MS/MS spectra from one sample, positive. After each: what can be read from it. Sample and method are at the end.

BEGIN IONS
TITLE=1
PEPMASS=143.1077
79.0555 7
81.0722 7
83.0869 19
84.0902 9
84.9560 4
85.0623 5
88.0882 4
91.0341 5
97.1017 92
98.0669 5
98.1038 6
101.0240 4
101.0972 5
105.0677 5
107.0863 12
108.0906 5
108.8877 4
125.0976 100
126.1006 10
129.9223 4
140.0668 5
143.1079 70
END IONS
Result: Precursor loses H2O to 125.0976, 2 H2O to 107.0863, CH2O2 to 97.1017, C2H4O2 to 83.0869. Small ions: 97.1017 C7H13+. RT = 160 s

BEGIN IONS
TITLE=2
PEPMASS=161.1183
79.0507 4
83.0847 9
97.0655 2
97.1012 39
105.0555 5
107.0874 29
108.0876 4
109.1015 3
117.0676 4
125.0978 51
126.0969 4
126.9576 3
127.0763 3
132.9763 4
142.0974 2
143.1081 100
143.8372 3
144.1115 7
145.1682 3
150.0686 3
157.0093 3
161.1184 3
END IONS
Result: Best ion formula, uncertain: C8H17O3+. A better scan would help confirm this. RT = 161 s

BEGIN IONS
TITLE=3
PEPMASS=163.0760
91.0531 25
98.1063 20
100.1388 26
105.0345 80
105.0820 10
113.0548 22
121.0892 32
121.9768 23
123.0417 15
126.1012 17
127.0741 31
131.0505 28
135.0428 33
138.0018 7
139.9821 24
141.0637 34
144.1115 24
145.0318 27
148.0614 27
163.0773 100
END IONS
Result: Precursor loses C2H4 to 135.0428. Small ions: 91.0531 C7H7+. Possible markers: 91.0531 (benzyl or tropylium). RT = 169 s

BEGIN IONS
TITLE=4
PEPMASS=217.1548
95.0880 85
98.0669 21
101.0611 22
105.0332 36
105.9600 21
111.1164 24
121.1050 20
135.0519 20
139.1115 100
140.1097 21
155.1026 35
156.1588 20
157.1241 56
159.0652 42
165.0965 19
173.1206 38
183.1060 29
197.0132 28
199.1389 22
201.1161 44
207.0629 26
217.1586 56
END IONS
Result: Small ions: 139.1115 C9H15O+, 111.1164 C8H15+. RT = 170 s

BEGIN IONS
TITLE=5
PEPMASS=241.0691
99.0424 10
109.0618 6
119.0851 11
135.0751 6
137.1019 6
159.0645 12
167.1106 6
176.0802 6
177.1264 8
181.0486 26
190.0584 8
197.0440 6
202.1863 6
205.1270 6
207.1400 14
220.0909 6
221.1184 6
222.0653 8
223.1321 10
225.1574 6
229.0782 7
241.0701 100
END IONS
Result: Unassigned. RT = 171 s

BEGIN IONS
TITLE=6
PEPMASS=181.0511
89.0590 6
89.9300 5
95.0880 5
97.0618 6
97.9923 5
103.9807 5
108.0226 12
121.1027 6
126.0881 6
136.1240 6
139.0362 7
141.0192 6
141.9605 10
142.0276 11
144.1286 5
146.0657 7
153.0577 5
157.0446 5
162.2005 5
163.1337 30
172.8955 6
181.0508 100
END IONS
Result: Small ions: 89.0590 C4H9O2+. Possible markers: 89.0590 (polyethylene glycol unit). RT = 173 s

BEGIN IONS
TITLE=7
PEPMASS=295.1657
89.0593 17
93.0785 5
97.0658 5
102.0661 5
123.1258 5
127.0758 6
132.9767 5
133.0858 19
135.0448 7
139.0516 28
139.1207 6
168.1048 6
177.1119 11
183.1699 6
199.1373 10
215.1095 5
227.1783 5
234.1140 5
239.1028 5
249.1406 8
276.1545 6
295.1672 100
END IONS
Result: Precursor loses C4H8 to 239.1028. Small ions: 133.0858 C6H13O3+, 127.0758 C7H11O2+, 89.0593 C4H9O2+. Possible markers: 133.0858 (polyethylene glycol unit), 89.0593 (polyethylene glycol unit). RT = 178 s

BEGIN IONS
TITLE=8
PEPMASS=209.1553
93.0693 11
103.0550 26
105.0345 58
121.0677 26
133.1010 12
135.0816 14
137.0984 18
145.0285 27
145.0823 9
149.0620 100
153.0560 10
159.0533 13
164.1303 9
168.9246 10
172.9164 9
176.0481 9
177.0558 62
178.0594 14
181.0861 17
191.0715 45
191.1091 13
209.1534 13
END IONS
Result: The ion is C13H21O2+. A better scan would help confirm this. RT = 182 s

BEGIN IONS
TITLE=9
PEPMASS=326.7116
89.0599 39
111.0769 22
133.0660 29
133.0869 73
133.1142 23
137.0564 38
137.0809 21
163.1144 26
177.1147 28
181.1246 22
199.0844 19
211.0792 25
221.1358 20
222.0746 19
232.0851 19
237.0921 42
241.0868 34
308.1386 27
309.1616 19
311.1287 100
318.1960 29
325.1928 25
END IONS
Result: Small ions: 89.0599 C4H9O2+. Possible markers: 89.0599 (polyethylene glycol unit). RT = 182 s

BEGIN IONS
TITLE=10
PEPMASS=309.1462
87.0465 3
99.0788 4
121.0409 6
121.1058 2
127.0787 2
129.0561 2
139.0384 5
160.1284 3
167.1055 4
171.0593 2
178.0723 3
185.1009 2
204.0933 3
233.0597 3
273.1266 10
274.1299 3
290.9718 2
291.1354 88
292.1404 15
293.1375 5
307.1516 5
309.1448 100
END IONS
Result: Formula candidates: C13H26O6P+ (42% of fragment height). Top candidate: [M+H]+ of C13H25O6P. If C13H26O6P+: assigned ions: 291.1354 C13H24O5P+, 167.1055 C10H15O2+, 139.0384 C7H7O3+. Precursor loses H2O to 291.1354. RT = 191 s

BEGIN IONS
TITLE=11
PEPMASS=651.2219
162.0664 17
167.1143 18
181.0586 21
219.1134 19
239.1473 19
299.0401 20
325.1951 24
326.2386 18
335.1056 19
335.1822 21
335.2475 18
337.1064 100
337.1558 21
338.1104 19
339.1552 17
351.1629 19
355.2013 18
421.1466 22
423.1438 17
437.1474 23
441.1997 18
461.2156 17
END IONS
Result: No annotation. RT = 193 s

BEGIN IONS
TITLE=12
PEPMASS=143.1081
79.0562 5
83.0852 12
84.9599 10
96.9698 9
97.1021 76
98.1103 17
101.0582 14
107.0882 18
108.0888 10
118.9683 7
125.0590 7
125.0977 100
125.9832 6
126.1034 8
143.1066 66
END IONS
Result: Precursor loses H2O to 125.0977, CH2O2 to 97.1021. Small ions: 83.0852 C6H11+. RT = 199 s

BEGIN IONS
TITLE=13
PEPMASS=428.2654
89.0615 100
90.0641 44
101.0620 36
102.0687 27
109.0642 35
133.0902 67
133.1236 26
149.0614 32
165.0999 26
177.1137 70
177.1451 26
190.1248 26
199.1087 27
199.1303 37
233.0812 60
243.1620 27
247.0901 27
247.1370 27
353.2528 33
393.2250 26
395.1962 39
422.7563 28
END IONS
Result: Best ion formula, uncertain: C22H38NO7+. This spectrum alone may not be enough to confirm it. Much of the strong signal is not assigned to this ion. RT = 201 s

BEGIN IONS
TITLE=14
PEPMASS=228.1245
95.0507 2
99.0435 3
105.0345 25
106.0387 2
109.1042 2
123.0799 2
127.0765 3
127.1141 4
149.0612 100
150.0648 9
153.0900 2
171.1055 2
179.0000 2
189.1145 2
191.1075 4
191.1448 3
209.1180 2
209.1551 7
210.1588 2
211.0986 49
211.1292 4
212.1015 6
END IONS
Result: The ion is C11H18NO4+. A better scan would help confirm this. RT = 201 s

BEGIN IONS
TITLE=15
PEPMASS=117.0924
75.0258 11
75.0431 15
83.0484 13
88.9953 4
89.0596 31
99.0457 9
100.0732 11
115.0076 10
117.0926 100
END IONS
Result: Precursor loses C2H4 to 89.0596. Small ions: 89.0596 C4H9O2+. Possible markers: 89.0596 (polyethylene glycol unit). RT = 203 s

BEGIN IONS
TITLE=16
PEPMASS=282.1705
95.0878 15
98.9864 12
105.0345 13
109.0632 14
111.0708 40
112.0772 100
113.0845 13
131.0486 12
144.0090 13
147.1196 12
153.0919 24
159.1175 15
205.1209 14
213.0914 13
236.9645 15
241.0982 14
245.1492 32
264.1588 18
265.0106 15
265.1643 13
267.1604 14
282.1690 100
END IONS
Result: Best ion formula, uncertain: C15H24NO4+. RT = 205 s

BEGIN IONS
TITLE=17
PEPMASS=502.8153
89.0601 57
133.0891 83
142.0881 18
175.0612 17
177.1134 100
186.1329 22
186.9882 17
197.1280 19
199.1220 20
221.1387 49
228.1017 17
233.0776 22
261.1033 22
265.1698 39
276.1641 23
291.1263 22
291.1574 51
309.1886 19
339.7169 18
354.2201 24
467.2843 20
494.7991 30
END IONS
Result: Small ions: 89.0601 C4H9O2+. Possible markers: 89.0601 (polyethylene glycol unit). RT = 209 s

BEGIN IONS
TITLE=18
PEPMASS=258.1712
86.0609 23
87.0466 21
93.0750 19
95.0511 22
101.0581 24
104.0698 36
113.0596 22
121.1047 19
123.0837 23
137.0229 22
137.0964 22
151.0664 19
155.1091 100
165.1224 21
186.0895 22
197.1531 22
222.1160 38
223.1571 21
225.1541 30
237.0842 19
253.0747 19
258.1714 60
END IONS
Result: Small ions: 137.0964 C9H13O+, 113.0596 C6H9O2+. RT = 209 s

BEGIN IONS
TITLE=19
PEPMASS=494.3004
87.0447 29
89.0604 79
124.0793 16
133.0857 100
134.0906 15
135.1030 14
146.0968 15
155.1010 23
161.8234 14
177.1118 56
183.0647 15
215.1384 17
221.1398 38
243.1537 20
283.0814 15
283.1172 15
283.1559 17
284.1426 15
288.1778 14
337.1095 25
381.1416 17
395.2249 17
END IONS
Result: Small ions: 146.0968 C10H12N+, 133.0857 C6H13O3+. Possible markers: 133.0857 (polyethylene glycol unit). RT = 209 s

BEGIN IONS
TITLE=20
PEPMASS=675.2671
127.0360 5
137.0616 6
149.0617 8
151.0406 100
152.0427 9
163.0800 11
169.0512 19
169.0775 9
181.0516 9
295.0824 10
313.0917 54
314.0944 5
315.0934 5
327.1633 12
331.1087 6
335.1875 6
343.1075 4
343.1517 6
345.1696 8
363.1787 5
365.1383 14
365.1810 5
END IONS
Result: Best ion formula, uncertain: C34H43O14+. A better scan would help confirm this. RT = 213 s

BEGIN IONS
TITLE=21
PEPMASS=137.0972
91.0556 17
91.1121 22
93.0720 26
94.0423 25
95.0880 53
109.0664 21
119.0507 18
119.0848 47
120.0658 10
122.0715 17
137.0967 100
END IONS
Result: Best ion formula, uncertain: C9H13O+. A better scan would help confirm this. RT = 213 s

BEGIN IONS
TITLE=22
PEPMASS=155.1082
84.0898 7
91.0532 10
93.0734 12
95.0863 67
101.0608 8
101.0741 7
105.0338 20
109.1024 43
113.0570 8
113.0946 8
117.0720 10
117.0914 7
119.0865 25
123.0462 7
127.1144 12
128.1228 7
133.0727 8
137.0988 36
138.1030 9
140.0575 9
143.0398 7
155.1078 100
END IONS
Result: Precursor loses 2 H2O to 119.0865, CH2O2 to 109.1024, C2H4O2 to 95.0863. RT = 214 s

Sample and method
Organism or sample type: Homo sapiens
Instrument: maXis
Preparation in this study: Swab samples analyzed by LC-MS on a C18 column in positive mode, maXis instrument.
Method: C18 column, positive mode, maXis
Material: skin swab, hand
Project: Surferbiome London
